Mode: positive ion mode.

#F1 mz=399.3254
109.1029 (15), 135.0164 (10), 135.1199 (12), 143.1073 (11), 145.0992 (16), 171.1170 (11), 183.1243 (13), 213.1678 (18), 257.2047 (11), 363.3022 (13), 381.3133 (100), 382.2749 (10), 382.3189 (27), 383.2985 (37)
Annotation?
Precursor loses H2O to 381.3133. Low-mass fragments fit 171.1170 C13H15+, 143.1073 C8H15O2+. Formula: undetermined. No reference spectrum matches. Retention time: 4.7 min.

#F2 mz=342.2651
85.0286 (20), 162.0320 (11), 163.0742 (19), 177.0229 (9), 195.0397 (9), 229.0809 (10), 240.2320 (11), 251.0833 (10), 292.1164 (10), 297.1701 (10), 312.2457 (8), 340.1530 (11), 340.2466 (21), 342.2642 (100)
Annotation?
Tentative composition C19H36NO4+. This scan alone may not settle the call. Retention time: 4.7 min.

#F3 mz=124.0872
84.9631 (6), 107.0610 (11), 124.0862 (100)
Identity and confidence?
Precursor loses NH3 to 107.0610. Likely formula C6H9N3 ([M+H]+, ion C6H10N3+). This scan alone may not settle the call. Retention time: 4.7 min.
Possible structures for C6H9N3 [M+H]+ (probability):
  benzene-1,3,5-triamine, Nc1cc(N)cc(N)c1 (16%)
  2-amino-4,6-dimethylpyrimidine, Cc1cc(C)nc(N)n1 (4%)
  something else (80%)

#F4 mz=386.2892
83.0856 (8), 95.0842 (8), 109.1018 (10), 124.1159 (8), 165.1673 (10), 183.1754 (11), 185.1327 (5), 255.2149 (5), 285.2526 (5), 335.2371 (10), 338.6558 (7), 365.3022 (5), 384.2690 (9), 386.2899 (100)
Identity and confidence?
Tentative composition C21H40NO5+. This scan alone may not settle the call. Retention time: 4.8 min.

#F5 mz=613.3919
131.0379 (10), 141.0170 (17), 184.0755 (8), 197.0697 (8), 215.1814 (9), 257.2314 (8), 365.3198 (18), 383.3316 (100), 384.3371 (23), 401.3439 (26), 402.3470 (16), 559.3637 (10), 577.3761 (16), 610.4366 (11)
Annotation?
Likely formula C33H56O10 ([M+H]+, ion C33H57O10+). This scan alone may not settle the call. Retention time: 4.8 min.

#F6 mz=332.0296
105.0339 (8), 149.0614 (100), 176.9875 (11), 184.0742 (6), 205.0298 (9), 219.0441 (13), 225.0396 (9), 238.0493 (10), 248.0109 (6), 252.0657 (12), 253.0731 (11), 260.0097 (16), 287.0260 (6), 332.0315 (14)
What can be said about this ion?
Fragment formulas: 260.0097 C11H6ClF3NO+, 248.0109 C12H7ClNO3+, 205.0298 C11H6FO3+. Tentative composition C14H10ClF3NO3+. Retention time: 4.8 min.

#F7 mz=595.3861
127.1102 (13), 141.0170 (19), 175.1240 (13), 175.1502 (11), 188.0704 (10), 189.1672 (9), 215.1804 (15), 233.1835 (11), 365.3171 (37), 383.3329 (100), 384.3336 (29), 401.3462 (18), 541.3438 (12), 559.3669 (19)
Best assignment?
Precursor loses 2 H2O to 559.3669. Ion formula C33H55O9+; adduct and structure open. This scan alone may not settle the call. Retention time: 4.8 min.

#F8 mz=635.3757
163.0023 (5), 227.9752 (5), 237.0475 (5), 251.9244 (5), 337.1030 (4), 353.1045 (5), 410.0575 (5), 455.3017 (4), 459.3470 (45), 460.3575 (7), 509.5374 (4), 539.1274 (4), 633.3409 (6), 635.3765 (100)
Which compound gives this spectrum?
Tentative composition C33H56NaO10+. Retention time: 4.8 min.

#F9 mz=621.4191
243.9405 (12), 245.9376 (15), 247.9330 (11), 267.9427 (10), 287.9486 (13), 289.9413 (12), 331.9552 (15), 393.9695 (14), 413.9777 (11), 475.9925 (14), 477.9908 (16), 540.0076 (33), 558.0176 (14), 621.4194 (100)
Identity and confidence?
Ion formula C30H62NaO11+; adduct and structure open. Another ion of the same compound would help confirm this. Some main peaks are unassigned, so the spectrum may be mixed. Retention time: 4.8 min.

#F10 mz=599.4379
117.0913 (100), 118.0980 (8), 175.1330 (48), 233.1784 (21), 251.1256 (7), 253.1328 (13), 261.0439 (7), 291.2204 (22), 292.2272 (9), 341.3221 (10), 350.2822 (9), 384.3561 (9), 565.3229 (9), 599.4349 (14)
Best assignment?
Main product ions: 175.1330 C9H19O3+, 117.0913 C6H13O2+. [M+H]+ of C30H62O11; best candidate, uncertain: PPG (10), CC(O)COC(C)COC(C)COC(C)COC(C)COC(C)COC(C)COC(C)COC(C)COC(C)CO. Likely class: Organooxygen compounds. Retention time: 4.8 min.
Possible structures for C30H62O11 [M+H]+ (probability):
  PPG (10), CC(O)COC(C)COC(C)COC(C)COC(C)COC(C)COC(C)COC(C)COC(C)COC(C)CO (53%)
  CC(O)COC(C)COC(C)COC(C)COC(C)COCC(C)OCC(C)OCC(C)OCC(C)OCC(C)O (19%)
  something else (28%)

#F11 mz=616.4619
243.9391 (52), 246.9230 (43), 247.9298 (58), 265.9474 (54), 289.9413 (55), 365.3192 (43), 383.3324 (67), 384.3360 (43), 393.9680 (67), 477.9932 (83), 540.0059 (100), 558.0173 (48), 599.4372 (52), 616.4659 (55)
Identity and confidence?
Precursor loses NH3 to 599.4372. Ion formula C30H66NO11+; adduct and structure open. This scan alone may not settle the call. Some main peaks are unassigned, so the spectrum may be mixed. Retention time: 4.8 min.

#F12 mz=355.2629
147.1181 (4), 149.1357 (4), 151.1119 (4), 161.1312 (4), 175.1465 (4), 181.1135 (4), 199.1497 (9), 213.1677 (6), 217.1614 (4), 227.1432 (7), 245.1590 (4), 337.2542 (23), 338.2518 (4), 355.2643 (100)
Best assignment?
Ion formula C24H35O2+; adduct and structure open. Possibly formed in the source. Retention time: 4.9 min.

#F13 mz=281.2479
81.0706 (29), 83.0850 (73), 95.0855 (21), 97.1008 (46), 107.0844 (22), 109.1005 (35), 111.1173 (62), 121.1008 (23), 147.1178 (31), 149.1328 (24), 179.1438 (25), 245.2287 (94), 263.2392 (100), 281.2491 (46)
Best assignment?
Main product ions: 111.1173 C8H15+, 109.1005 C8H13+, 97.1008 C7H13+, 83.0850 C6H11+. Ion formula C18H33O2+; adduct and structure open. Retention time: 4.9 min.

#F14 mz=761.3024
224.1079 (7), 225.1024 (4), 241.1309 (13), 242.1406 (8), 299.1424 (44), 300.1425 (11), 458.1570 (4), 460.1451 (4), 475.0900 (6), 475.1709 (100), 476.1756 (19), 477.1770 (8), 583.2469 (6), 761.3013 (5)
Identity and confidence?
Assigned ions: 475.1709 C23H27N2O9+, 460.1451 C19H26NO12+, 458.1570 C22H24N3O8+, 299.1424 C22H19O+, 225.1024 C14H13N2O+, 224.1079 C15H14NO+. [M+H]+ of C39H44N4O12; a weak lead is C=CC1=C(C)C(=Cc2[nH]c(Cc3[nH]c(C=C4NC(=O)C(C)=C4C=C)c(C)c3CCC(=O)O)c(CCC(=O)OC3C(O)OC(C(=O)O)C(O)C3O)c2C)NC1=O or something close to it. Retention time: 5.0 min.
Possible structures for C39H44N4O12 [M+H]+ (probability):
  Bilirubin glucuronide, C=CC1=C(C)C(=Cc2[nH]c(Cc3[nH]c(C=C4NC(=O)C(C)=C4C=C)c(C)c3CCC(=O)O)c(CCC(=O)OC3OC(C(=O)O)C(O)C(O)C3O)c2C)NC1=O (22%)
  mono(glucosyluronic acid)bilirubin, C=CC1=C(C)C(=Cc2[nH]c(Cc3[nH]c(C=C4NC(=O)C(C)=C4C=C)c(C)c3CCC(=O)OC3OC(C(=O)O)C(O)C(O)C3O)c(CCC(=O)O)c2C)NC1=O (13%)
  C=CC1=C(C)C(=Cc2[nH]c(Cc3[nH]c(C=C4NC(=O)C(C)=C4C=C)c(C)c3CCC(=O)O)c(CCC(=O)OC3C(O)OC(C(=O)O)C(O)C3O)c2C)NC1=O (12%)
  C=CC1=C(C)C(=Cc2[nH]c(Cc3[nH]c(C=C4NC(=O)C(C)=C4C=C)c(C)c3CCC(=O)OC3C(O)C(O)OC(C(=O)O)C3O)c(CCC(=O)O)c2C)NC1=O (4%)
  C=CC1=C(C)C(=Cc2[nH]c(Cc3[nH]c(C=C4NC(=O)C(C)=C4C=C)c(C)c3CCC(=O)O)c(CCC(=O)OC3C(O)C(O)OC(C(=O)O)C3O)c2C)NC1=O (3%)
  something else (46%)

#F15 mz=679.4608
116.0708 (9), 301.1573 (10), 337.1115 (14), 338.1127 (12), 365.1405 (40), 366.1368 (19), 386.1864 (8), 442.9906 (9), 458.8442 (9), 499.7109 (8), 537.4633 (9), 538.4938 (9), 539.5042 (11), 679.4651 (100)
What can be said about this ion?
Tentative composition C33H68NaO12+. Another ion of the same compound would help confirm this. Retention time: 5.1 min.

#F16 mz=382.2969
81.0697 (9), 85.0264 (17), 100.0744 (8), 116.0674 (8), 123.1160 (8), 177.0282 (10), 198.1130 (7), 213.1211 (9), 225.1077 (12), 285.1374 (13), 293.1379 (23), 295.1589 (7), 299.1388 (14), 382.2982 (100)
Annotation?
Tentative composition C22H40NO4+. This scan alone may not settle the call. Retention time: 5.1 min.

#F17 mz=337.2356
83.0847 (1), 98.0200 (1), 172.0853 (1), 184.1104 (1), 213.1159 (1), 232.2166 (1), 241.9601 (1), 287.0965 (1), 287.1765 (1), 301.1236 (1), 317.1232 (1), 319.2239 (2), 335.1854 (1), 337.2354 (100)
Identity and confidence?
Precursor loses H2O to 319.2239. Tentative composition C20H33O4+. This scan alone may not settle the call. Retention time: 5.1 min.

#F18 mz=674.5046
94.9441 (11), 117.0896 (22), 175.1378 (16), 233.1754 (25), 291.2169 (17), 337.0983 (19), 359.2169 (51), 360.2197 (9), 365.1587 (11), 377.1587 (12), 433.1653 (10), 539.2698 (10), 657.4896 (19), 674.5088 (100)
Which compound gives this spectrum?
Tentative composition C33H72NO12+. This scan alone may not settle the call. Retention time: 5.1 min.

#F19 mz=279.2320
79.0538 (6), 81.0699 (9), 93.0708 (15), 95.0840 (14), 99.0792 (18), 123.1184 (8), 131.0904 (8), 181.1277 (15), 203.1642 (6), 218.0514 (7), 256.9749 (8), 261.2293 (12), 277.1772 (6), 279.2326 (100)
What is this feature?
Fragments: 93.0708 C7H9+, 81.0699 C6H9+, 79.0538 C6H7+. Tentative composition C18H31O2+. Retention time: 5.1 min.

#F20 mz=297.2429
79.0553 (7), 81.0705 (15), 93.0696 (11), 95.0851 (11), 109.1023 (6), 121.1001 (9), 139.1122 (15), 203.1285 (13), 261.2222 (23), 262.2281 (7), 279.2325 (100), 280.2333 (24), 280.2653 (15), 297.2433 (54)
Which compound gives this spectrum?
Precursor loses H2O to 279.2325, 2 H2O to 261.2222. Likely formula C18H32O3 ([M+H]+, ion C18H33O3+). This scan alone may not settle the call. Retention time: 5.2 min.

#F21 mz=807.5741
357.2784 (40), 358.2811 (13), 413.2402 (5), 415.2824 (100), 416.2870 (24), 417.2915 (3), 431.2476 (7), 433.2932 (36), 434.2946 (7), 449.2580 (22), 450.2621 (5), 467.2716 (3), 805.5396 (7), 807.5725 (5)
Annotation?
Ion formula C48H80NaO8+; adduct and structure open. This scan alone may not settle the call. Retention time: 5.2 min.

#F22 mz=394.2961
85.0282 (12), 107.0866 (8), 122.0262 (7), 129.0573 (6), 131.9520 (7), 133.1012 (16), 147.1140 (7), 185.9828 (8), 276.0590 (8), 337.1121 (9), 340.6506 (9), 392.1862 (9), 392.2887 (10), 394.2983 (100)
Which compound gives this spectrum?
Fragments: 133.1012 C10H13+, 107.0866 C8H11+, 85.0282 C4H5O2+. Tentative composition C23H40NO4+. Retention time: 5.2 min.

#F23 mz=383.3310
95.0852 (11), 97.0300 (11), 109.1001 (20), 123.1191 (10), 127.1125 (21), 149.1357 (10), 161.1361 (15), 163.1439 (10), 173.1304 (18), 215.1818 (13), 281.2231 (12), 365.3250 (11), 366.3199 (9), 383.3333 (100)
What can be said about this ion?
Fragment formulas: 127.1125 C8H15O+, 95.0852 C7H11+. Ion formula C27H43O+; adduct and structure open. Retention time: 5.3 min.

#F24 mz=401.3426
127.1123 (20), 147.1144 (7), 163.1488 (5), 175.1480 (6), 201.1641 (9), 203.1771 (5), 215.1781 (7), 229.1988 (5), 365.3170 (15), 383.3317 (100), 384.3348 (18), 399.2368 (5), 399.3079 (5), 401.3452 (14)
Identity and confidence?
Precursor loses H2O to 383.3317. Ion formula C27H45O2+; adduct and structure open. This scan alone may not settle the call. Retention time: 5.3 min.
Possible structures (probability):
  alfacalcidol, C=C1C(=CC=C2CCCC3(C)C2CCC3C(C)CCCC(C)C)CC(O)CC1O as [M+H]+ (10%)
  24S,25-dihydroxycholesterol, CC(CCC(O)C(C)(C)O)C1CCC2C3CC=C4CC(O)CCC4(C)C3CCC12C as [M+H-H2O]+ (7%)
  cholesta-5,7-dien-3beta,25-diol, CC(CCCC(C)(C)O)C1CCC2C3=CC=C4CC(O)CCC4(C)C3CCC21C as [M+H]+ (6%)
  25-epoxycholesterol, CC(CCC1OC1(C)C)C1CCC2C3CC=C4CC(O)CCC4(C)C3CCC12C as [M+H]+ (5%)
  3beta-hydroxy-5-cholesten-26-al, CC(C=O)CCCC(C)C1CCC2C3CC=C4CC(O)CCC4(C)C3CCC12C as [M+H]+ (5%)
  something else (67%)

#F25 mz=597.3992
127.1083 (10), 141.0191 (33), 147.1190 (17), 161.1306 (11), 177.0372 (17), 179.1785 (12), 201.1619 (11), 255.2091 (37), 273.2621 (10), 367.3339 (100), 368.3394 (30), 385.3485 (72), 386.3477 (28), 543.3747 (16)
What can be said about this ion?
Tentative composition C33H57O9+. This scan alone may not settle the call. Retention time: 5.3 min.

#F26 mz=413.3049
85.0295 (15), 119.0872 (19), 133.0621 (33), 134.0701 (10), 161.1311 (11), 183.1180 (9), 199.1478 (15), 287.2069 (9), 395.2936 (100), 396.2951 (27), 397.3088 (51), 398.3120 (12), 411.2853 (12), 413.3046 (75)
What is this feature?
Precursor loses H2O to 395.2936. Peaks explained: 395.2936 C27H39O2+, 199.1478 C15H19+, 183.1180 C14H15+, 85.0295 C4H5O2+. Ion formula C27H41O3+; adduct and structure open. Retention time: 5.3 min.

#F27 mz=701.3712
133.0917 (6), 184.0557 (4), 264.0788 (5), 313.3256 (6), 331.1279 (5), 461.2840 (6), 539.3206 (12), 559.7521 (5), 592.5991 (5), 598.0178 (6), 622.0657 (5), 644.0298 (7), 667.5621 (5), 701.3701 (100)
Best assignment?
Precursor loses C6H10O5 to 539.3206. Tentative composition C33H58NaO14+. This scan alone may not settle the call. Retention time: 5.3 min.

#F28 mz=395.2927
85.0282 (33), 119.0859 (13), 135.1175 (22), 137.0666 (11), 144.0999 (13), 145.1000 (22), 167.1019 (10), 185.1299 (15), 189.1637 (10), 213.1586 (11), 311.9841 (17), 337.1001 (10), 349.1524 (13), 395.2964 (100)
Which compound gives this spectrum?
Tentative composition C27H39O2+. Another ion of the same compound would help confirm this. Retention time: 5.3 min.

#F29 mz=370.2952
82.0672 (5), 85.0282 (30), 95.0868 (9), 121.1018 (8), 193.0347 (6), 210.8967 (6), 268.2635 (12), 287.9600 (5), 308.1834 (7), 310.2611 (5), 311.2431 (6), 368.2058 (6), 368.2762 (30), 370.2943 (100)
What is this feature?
Assigned ions: 268.2635 C17H34NO+, 121.1018 C9H13+, 85.0282 C4H5O2+. Tentative composition C21H40NO4+. Retention time: 5.4 min.

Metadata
Organism: Homo sapiens
Acquired on: impact
Preparation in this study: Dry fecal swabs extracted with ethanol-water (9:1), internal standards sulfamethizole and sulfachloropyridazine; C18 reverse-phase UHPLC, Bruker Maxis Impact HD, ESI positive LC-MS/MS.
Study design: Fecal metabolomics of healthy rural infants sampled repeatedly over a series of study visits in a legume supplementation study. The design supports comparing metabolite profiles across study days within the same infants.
Material: feces
Time: day 0
Clinical group: healthy
Extract: ethanol-water (9:1)
Method: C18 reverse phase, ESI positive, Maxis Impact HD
Title: Malawi Legume Study
Repository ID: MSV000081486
